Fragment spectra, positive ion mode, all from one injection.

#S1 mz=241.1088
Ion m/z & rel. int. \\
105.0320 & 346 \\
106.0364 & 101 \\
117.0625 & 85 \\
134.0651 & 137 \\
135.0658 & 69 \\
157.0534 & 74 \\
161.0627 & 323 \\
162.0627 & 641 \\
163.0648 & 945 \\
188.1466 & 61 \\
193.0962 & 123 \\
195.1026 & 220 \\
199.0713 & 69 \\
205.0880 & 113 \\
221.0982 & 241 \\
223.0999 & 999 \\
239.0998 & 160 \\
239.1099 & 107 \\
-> Mass differences fit H2O to 223.0999, 2 H2O to 205.0880, CH2O2 to 195.1026. Formula: undetermined. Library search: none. Retention time: 20.1 min.

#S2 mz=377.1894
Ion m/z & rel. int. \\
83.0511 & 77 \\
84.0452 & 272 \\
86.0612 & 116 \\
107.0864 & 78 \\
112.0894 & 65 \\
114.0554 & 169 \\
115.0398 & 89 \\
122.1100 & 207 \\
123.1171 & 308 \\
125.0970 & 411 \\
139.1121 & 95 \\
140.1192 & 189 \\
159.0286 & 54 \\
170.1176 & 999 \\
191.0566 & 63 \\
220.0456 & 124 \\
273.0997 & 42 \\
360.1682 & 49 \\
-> Low-mass fragments fit 107.0864 C8H11+, 86.0612 C4H8NO+, 84.0452 C4H6NO+, 83.0511 C5H7O+. Often a marker: 84.0452 (glutamate or glutamine fragment); isomers are possible. Formula: undetermined. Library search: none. Retention time: 20.2 min.

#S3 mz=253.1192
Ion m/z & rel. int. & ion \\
105.0339 & 999 & C7H5O+ (loss of C10H12O) \\
123.0459 & 116 & C7H7O2+ (loss of C10H10) \\
131.0828 & 202 &  \\
137.0920 & 47 &  \\
147.1159 & 49 &  \\
183.0683 & 128 &  \\
193.0994 & 173 & C15H13+ (loss of C2H4O2) \\
197.0945 & 76 & C14H13O+ (loss of C3H4O) \\
197.1158 & 166 &  \\
197.1264 & 254 &  \\
207.1088 & 190 &  \\
207.1255 & 117 &  \\
207.1843 & 58 &  \\
235.1117 & 289 & C17H15O+ (loss of H2O) \\
235.1370 & 62 &  \\
235.1775 & 104 &  \\
235.2055 & 129 &  \\
253.1170 & 467 &  \\
-> Tentative composition C17H17O2+. A better scan would help confirm this. Retention time: 20.2 min.

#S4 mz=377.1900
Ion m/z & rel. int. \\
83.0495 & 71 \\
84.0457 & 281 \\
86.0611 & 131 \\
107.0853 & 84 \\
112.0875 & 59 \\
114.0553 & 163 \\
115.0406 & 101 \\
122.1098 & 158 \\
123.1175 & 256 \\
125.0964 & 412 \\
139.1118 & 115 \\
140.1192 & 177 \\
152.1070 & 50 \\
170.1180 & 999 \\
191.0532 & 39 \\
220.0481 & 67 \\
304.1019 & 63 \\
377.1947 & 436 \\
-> Low-mass fragments fit 123.1175 C9H15+, 86.0611 C4H8NO+, 84.0457 C4H6NO+. Often a marker: 84.0457 (glutamate or glutamine fragment); isomers are possible. Ranked ion formulas (unconfirmed): C20H29N2O3S+, score 0.10. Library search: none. Retention time: 20.2 min.

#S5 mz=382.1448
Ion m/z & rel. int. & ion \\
213.0370 & 822 & C7H10NaO6+ (loss of C9H15NO2) \\
335.1472 & 600 &  \\
337.1261 & 34 & C15H22NaO7+ (loss of CH3NO) \\
365.1954 & 92 &  \\
382.1492 & 999 & C16H25NNaO8+ precursor \\
-> Tentative composition C16H25NNaO8+. Retention time: 20.2 min.

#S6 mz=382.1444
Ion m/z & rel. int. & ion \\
213.0370 & 829 & C7H10NaO6+ (loss of C9H15NO2) \\
335.1468 & 598 &  \\
337.1230 & 47 & C15H22NaO7+ (loss of CH3NO) \\
365.1926 & 95 &  \\
365.2177 & 28 &  \\
382.1464 & 999 & C16H25NNaO8+ precursor \\
-> Tentative composition C16H25NNaO8+. Retention time: 20.2 min.

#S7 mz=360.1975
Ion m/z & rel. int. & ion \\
113.0581 & 965 & C6H9O2+ \\
141.0896 & 999 & C8H13O2+ \\
185.0808 & 224 & C9H13O4+ (loss of C8H17NO3) \\
261.0893 & 31 &  \\
319.1128 & 69 &  \\
-> C17H30NO7+; most likely C17H26O7 as [M+NH4]+. No structure assigned. A better scan would help confirm this. Retention time: 20.3 min.

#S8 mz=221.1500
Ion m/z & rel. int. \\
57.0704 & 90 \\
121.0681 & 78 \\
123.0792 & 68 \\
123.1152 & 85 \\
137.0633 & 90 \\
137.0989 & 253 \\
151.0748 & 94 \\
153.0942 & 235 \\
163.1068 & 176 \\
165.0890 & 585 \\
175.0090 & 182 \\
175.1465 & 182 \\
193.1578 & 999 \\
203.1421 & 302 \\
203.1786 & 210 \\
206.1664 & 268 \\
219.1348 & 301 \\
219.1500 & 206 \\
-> Mass differences fit CH2O2 to 175.1465, C4H8 to 165.0890. Low-mass fragments fit 57.0704 C4H9+. Formula: undetermined. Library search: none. Retention time: 20.4 min.

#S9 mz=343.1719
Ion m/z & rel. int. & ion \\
55.0245 & 57 &  \\
69.0718 & 76 & C5H9+ \\
101.0260 & 46 &  \\
113.0612 & 999 & C6H9O2+ \\
141.0894 & 711 & C8H13O2+ \\
185.0752 & 32 &  \\
185.0810 & 64 & C9H13O4+ (loss of C8H14O3) \\
302.1640 & 40 &  \\
-> Tentative composition C17H27O7+. Another ion of the same compound would help confirm this. Retention time: 20.4 min.

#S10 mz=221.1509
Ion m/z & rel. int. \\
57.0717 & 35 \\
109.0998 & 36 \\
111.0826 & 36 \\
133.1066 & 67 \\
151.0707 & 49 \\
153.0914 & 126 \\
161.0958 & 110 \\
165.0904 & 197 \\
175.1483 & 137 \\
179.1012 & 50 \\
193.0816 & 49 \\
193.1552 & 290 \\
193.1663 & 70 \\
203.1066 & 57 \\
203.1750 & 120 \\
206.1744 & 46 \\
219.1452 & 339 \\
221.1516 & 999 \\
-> Composition C14H21O2+; not identified further. A better scan would help confirm this. Retention time: 20.4 min.

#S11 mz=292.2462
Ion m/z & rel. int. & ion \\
165.1644 & 32 &  \\
183.1724 & 226 & C12H23O+ (loss of C3H11NO3) \\
201.1858 & 39 &  \\
250.1922 & 63 &  \\
257.2090 & 999 & C15H29O3+ (loss of H2O + NH3) \\
275.2217 & 240 & C15H31O4+ (loss of NH3) \\
-> Probably MG 12:0, C15H30O4, as [M+NH4]+. Retention time: 20.6 min.

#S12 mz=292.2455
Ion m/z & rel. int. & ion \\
183.1738 & 309 & C12H23O+ (loss of C3H11NO3) \\
250.1862 & 38 &  \\
257.2103 & 999 & C15H29O3+ (loss of H2O + NH3) \\
275.2194 & 296 & C15H31O4+ (loss of NH3) \\
-> Probably MG 12:0, C15H30O4, as [M+NH4]+. Retention time: 20.6 min.

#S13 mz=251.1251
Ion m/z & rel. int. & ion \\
95.0866 & 42 & C7H11+ (loss of C7H8O4) \\
121.0250 & 53 &  \\
135.1117 & 56 &  \\
139.0387 & 183 & C7H7O3+ (loss of C7H12O) \\
149.0229 & 999 & C8H5O3+ (loss of C6H14O) \\
177.0548 & 392 & C10H9O3+ (loss of C4H10O) \\
191.1782 & 137 &  \\
205.0887 & 61 &  \\
205.1327 & 44 &  \\
217.1371 & 92 &  \\
219.1591 & 144 &  \\
219.1771 & 83 &  \\
223.1467 & 93 &  \\
233.1364 & 74 &  \\
-> C14H19O4+; most likely C14H18O4 as [M+H]+. No structure assigned. Likely class: Benzene and substituted derivatives. A better scan would help confirm this. Retention time: 20.6 min.

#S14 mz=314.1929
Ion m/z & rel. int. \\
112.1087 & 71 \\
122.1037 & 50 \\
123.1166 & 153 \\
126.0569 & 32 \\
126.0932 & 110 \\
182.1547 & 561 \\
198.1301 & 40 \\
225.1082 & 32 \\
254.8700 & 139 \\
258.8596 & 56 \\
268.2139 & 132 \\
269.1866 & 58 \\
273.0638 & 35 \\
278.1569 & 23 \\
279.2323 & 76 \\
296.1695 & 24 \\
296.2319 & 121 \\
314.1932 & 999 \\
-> Low-mass fragments fit 126.0932 C7H12NO+, 126.0569 C6H8NO2+. Formula: undetermined. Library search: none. Retention time: 20.7 min.

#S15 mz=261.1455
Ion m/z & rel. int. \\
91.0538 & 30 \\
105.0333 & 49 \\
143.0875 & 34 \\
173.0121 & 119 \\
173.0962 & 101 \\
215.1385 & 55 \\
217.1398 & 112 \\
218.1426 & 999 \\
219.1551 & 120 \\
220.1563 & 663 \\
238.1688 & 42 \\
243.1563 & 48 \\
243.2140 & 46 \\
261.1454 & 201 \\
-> Tentative composition C11H21N2O5+. This spectrum alone may not be enough to confirm it. Much of the strong signal is not assigned to this ion. Retention time: 20.7 min.

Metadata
Organism or sample type: Aspergillus sydowii
MS platform: TripleTOF 5600
Sample: treatment: 1 M NaCl (optimal); method: TripleTOF 5600+ positive, Phenyl-Hexyl nanoLC; strain: EXF-12860; time: 4 days; material: culture supernatant
Title: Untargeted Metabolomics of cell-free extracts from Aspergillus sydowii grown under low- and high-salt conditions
Keywords: untargeted metabolomics, exometabolome, aspergillus
